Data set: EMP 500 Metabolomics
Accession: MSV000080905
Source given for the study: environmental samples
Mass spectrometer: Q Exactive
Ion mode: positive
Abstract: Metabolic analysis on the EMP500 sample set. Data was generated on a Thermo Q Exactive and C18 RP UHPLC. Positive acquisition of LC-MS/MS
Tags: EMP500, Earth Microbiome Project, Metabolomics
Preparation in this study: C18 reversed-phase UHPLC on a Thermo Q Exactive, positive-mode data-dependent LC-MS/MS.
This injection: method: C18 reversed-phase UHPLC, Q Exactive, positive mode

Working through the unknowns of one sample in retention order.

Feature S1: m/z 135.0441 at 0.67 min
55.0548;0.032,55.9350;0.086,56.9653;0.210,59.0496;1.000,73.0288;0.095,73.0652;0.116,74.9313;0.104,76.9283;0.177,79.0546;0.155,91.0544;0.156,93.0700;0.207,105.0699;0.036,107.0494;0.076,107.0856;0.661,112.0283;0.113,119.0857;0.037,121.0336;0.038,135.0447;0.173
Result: The ion is C8H7O2+.

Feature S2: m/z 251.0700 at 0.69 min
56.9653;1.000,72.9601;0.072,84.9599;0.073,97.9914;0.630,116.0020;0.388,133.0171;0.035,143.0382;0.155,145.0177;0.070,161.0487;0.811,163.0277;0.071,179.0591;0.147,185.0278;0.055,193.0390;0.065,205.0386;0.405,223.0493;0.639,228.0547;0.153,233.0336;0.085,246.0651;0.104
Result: Likely calcium adduct ion: CaC10H15N2O3+. (p = 0.57)

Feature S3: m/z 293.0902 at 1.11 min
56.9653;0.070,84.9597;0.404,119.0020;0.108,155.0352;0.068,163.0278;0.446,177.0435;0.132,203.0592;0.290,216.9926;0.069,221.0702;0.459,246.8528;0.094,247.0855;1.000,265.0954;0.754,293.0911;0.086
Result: Candidate ion formulas, none certain: C10H18N2O6P+ (score 0.31, explains 71%); C15H14N2NaO3+ (score 0.23, explains 71%). Neutral losses: CO to 265.0954, CH2O2 to 247.0855.

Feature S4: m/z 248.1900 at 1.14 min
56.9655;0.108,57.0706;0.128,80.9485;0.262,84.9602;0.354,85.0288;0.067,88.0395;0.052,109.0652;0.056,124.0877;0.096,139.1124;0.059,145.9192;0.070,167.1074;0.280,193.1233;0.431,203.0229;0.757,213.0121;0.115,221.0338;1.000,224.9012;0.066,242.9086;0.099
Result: Fragments with one fitting formula: 57.0706 C4H9+.

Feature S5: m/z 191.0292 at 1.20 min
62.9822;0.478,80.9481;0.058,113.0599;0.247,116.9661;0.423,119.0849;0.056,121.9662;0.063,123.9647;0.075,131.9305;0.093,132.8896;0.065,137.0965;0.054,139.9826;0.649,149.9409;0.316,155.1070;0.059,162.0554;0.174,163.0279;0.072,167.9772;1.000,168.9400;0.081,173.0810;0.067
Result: Reads as inorganic or metal-containing ion. (p = 0.80)

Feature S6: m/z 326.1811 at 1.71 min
71.8784;0.038,80.9481;0.084,87.0443;0.843 C4H7O2+,89.0599;1.000 C4H9O2+,101.0596;0.047 C5H9O2+,106.1305;0.039,113.0791;0.037,131.0705;0.224 C6H11O3+,133.0860;0.573 C6H13O3+,153.9529;0.041,177.1126;0.071 C8H17O4+,195.1232;0.075 C8H19O5+,207.2126;0.044,219.1231;0.344 C10H19O5+,237.1342;0.205 C10H21O6+,251.1131;0.056 C10H19O7+,326.1802;0.099 C13H28NO8+ precursor
Result: Best ion formula, uncertain: C13H28NO8+. A better scan would help confirm this. (p = 0.88)

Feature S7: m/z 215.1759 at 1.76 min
71.0495;0.041 C4H7O+,72.0447;0.054 C3H6NO+,81.0701;0.043 C6H9+,83.0856;0.050 C6H11+,84.9599;0.045,95.0857;0.032,100.1122;0.845 C6H14N+,109.0648;0.036,117.1388;0.038,142.1229;0.438 C8H16NO+,151.9377;0.058,156.1385;0.229 C9H18NO+,159.1496;1.000 C8H19N2O+,160.1527;0.037,173.1652;0.285 C9H21N2O+,179.1066;0.034,197.1655;0.077 C11H21N2O+,215.1759;0.415 C11H23N2O2+ precursor
Result: Likely N-(6-acetamidohexyl)propanamide, CCC(=O)NCCCCCCNC(C)=O (C11H22N2O2, [M+H]+). (p = 0.73).
Chance of each structure for C11H22N2O2 [M+H]+: N-(6-acetamidohexyl)propanamide, CCC(=O)NCCCCCCNC(C)=O, p=0.73; none of these, p=0.27

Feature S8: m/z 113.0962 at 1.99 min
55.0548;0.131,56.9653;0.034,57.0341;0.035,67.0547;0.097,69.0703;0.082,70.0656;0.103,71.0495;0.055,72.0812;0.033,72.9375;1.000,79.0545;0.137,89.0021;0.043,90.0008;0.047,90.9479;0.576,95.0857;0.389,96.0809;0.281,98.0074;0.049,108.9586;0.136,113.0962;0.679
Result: Neutral losses: H2O to 95.0857. Fragments with one fitting formula: 95.0857 C7H11+, 70.0656 C4H8N+, 69.0703 C5H9+, 67.0547 C5H7+, 55.0548 C4H7+.

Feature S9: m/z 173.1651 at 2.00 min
67.0547;0.531 C5H7+,68.0580;0.096,83.0857;0.107 C6H11+,90.9034;0.316,95.0857;0.106 C7H11+,100.0758;0.215 C5H10NO+,100.1122;1.000 C6H14N+,109.1014;0.863 C8H13+,110.1047;0.262,117.1389;0.135 C6H17N2+,122.0195;0.391,131.9301;0.284,132.0041;0.110,149.9408;0.823,150.0146;0.529,155.1072;0.108,156.1387;0.296 C9H18NO+,173.1652;0.781 C9H21N2O+ precursor
Result: Best ion formula, uncertain: C9H21N2O+. Possibly formed in the source. (p = 0.87)

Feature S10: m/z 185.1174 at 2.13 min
57.0341;0.453 C3H5O+,71.0496;0.239 C4H7O+,79.0545;0.221 C6H7+,81.0703;0.138 C6H9+,84.9599;0.945,93.0700;0.178 C7H9+,97.0650;0.477 C6H9O+,102.9703;0.237,107.0857;0.546 C8H11+,117.9800;0.152,121.1013;0.278 C9H13+,125.0962;0.195 C8H13O+,139.1122;0.227 C9H15O+,143.9971;0.243,153.0913;0.159 C9H13O2+,162.0077;0.156,167.1069;0.216 C10H15O2+,185.1161;1.000 C10H17O3+ precursor
Result: Ion C10H17O3+, likely [M+H]+ of C10H16O3; structure open. (p = 0.82).
Chance of each structure for C10H16O3 [M+H]+: CC(=O)CCCCC1CCC(=O)O1 (in silico), p=0.08; 3-isopropenyl-6-oxoheptanoic acid, C=C(C)C(CCC(C)=O)CC(=O)O, p=0.08; none of these, p=0.84

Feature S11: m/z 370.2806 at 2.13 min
59.0497;0.459 C3H7O+,87.0443;0.085 C4H7O2+,89.0599;1.000 C4H9O2+,99.0445;0.095 C5H7O2+,101.0597;0.043 C5H9O2+,103.0755;0.554 C5H11O2+,128.0707;0.160,133.0861;0.497 C6H13O3+,147.1020;0.445 C7H15O3+,161.1176;0.089 C8H17O3+,170.0814;0.297 C8H12NO3+,171.0848;0.035,181.0264;0.260,191.1278;0.219 C9H19O4+,202.1074;0.038,205.1441;0.076,223.1557;0.036,325.2226;0.387 C15H33O7+
Result: Best ion formula, uncertain: C17H40NO7+. (p = 0.64)

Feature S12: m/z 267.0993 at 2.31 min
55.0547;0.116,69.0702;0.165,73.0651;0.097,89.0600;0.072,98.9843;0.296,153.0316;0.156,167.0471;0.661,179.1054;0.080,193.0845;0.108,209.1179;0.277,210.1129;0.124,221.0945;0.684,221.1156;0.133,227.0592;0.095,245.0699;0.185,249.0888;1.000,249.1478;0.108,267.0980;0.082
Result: Candidate ion formulas, none certain: C10H20O6P+ (score 0.62, explains 63%); C15H16NaO3+ (score 0.15, explains 70%); C12H20KO4+ (score 0.08, explains 69%). The first would be C10H19O6P as [M+H]+. Under C10H20O6P+: main product ions: 249.0888 C10H18O5P+, 221.0945 C9H18O4P+, 167.0471 C5H12O4P+, 153.0316 C4H10O4P+, 98.9843 H4O4P+, 89.0600 C4H9O2+, 73.0651 C4H9O+, 69.0702 C5H9+, 55.0547 C4H7+. Neutral losses: H2O to 249.0888, CH2O2 to 221.0945.

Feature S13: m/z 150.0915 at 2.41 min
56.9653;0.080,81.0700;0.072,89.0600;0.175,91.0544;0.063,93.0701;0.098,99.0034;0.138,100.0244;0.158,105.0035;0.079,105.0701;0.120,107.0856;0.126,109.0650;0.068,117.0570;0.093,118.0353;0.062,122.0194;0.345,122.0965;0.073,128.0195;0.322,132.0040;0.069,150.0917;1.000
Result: Best ion formula, uncertain: C9H12NO+. This ion alone may not settle the call.

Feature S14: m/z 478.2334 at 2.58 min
59.0497;0.037,69.0703;0.123 C5H9+,87.0443;0.020,89.0599;0.115,98.9843;0.190,103.0755;0.021,112.9999;0.529,133.0859;0.032,167.0469;1.000,181.0626;0.730 C11H7N3+•,182.0647;0.022,235.1097;0.998 C12H15N2O3+,236.1137;0.072,245.8449;0.022,347.1023;0.810 C20H15N2O4+,348.1044;0.022,433.1752;0.841 C25H25N2O5+,434.1811;0.083
Result: Best ion formula, uncertain: C27H32N3O5+. (p = 0.54)

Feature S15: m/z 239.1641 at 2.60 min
81.0700;0.292 C6H9+,89.0598;0.750,95.0856;0.821 C7H11+,105.0701;0.349 C8H9+,107.0855;0.309 C8H11+,109.1011;0.373 C8H13+,119.0857;0.476 C9H11+,121.1012;0.298 C9H13+,123.0806;0.594 C8H11O+,133.0860;0.321,133.1011;0.236 C10H13+,147.1168;0.613 C11H15+,161.1322;0.288 C12H17+,193.1586;0.347 C13H21O+,203.1797;1.000,221.1544;0.399 C14H21O2+,221.1899;0.379,239.1647;0.235 C14H23O3+ precursor
Result: The ion is C14H23O3+. (p = 1.00)

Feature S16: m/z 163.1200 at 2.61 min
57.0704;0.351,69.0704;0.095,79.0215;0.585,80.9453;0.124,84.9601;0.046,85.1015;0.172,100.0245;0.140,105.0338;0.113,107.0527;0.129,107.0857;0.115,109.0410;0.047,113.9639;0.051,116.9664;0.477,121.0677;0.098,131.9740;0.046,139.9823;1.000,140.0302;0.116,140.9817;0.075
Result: Fragments with one fitting formula: 85.1015 C6H13+, 69.0704 C5H9+, 57.0704 C4H9+.

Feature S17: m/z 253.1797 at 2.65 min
57.0703;0.204 C4H9+,69.0704;0.213 C5H9+,81.0702;0.208 C6H9+,93.0699;0.117 C7H9+,95.0856;0.143 C7H11+,98.9843;0.302,107.0855;0.160 C8H11+,109.0650;0.122 C7H9O+,109.1013;0.188 C8H13+,119.0856;0.208 C9H11+,121.1012;0.233 C9H13+,123.0805;0.100 C8H11O+,127.0754;0.100 C7H11O2+,147.1170;0.117 C11H15+,159.1171;0.114 C12H15+,167.0469;1.000,175.1480;0.115 C13H19+,235.1687;0.169 C15H23O2+
Result: Ion C15H25O3+, likely [M+H]+ of C15H24O3; structure open. (p = 0.90).
Chance of each structure for C15H24O3 [M+H]+: 7-methylidene-10-oxo-4-propan-2-ylundec-5-enoic acid, C=C(C=CC(CCC(=O)O)C(C)C)CCC(C)=O, p=0.20; tricinonoic acid, C=C(C=CC(CCC(C)=O)C(C)C)CCC(=O)O, p=0.07; none of these, p=0.73

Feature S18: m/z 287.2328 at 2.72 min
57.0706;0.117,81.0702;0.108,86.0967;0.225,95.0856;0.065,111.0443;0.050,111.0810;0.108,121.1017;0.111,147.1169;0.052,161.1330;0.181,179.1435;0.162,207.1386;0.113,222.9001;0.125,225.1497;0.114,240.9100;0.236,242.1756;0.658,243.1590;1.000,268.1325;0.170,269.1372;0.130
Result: Neutral losses: C2H7N to 242.1756. Fragments with one fitting formula: 111.0810 C7H11O+, 95.0856 C7H11+, 86.0967 C5H12N+, 81.0702 C6H9+, 57.0706 C4H9+.

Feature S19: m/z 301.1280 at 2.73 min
57.0705;0.105 C4H9+,81.0703;0.090 C6H9+,87.0079;0.081 C3H3O3+,95.0859;0.105 C7H11+,107.0857;0.095 C8H11+,109.1015;0.161 C8H13+,121.1014;0.092 C9H13+,123.1170;0.084 C9H15+,137.0963;0.446 C9H13O+,149.0964;0.084 C10H13O+,169.0861;0.492 C9H13O3+,177.0916;0.084 C11H13O2+,179.0705;0.236 C10H11O3+,179.1067;0.353 C11H15O2+,197.0810;1.000 C10H13O4+,241.1057;0.240 C12H17O5+,259.0960;0.104,259.1183;0.082 C12H19O6+
Result: Ion C14H21O7+, likely [M+H]+ of C14H20O7; structure open. (p = 0.88)

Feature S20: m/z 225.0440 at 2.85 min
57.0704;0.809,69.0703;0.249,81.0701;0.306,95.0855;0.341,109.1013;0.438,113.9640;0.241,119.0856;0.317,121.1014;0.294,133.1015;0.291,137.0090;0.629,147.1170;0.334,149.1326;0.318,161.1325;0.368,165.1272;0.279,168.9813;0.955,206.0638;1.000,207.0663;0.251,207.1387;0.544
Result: Neutral losses: C4H8 to 168.9813. Fragments with one fitting formula: 81.0701 C6H9+, 69.0703 C5H9+, 57.0704 C4H9+.

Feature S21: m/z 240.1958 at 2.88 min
57.0704;0.508 C4H9+,69.0703;0.213 C5H9+,81.0701;0.251 C6H9+,89.0597;0.265,93.0699;0.210 C7H9+,95.0856;0.454 C7H11+,107.0854;0.191 C8H11+,109.1013;0.197 C8H13+,121.1014;0.498 C9H13+,123.0805;0.748 C8H11O+,166.0861;0.200,177.1642;0.258 C13H21+,184.0969;1.000,194.1903;0.501 C13H24N+,222.1492;0.406,225.0763;0.266,226.0788;0.200,240.1949;0.815 C14H26NO2+ precursor
Result: Best ion formula, uncertain: C14H26NO2+. (p = 0.81)

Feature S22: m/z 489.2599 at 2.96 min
70.0655;0.383 C4H8N+,116.0707;1.000 C5H10NO2+,120.0809;0.563 C8H10N+,121.1011;0.100 C9H13+,128.1074;0.151 C7H14NO+,135.0806;0.069 C9H11O+,153.0913;0.157 C9H13O2+,156.1019;0.095 C8H14NO2+,163.1119;0.308 C11H15O+,166.0867;0.096 C9H12NO2+,191.1071;0.203 C12H15O2+,209.1174;0.081 C12H17O3+,286.1650;0.263 C14H24NO5+,310.1791;0.101 C20H24NO2+,328.1910;0.326 C20H26NO3+,346.2022;0.131 C20H28NO4+,374.1958;0.121 C21H28NO5+,489.2587;0.076 C26H37N2O7+ precursor
Result: Best ion formula, uncertain: C26H37N2O7+. (p = 0.54)

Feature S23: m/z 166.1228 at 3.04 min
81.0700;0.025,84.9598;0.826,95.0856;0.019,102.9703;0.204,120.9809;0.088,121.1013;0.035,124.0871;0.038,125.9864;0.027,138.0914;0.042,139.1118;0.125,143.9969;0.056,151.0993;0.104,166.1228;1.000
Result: Best ion formula, uncertain: C10H16NO+.

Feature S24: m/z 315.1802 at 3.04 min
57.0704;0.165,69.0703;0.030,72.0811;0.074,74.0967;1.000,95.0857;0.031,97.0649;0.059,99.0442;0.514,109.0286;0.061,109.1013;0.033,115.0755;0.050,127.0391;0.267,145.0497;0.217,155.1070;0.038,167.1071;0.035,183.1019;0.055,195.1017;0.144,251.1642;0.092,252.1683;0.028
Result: Fragments with one fitting formula: 74.0967 C4H12N+, 72.0811 C4H10N+, 57.0704 C4H9+.

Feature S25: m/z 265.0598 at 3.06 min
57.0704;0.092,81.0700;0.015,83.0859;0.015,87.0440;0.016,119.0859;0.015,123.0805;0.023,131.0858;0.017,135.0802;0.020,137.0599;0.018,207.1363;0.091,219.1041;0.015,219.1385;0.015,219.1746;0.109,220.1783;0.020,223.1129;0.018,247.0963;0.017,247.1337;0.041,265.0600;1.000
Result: Best ion formula, uncertain: C11H15NaO4P+. This ion alone may not settle the call.
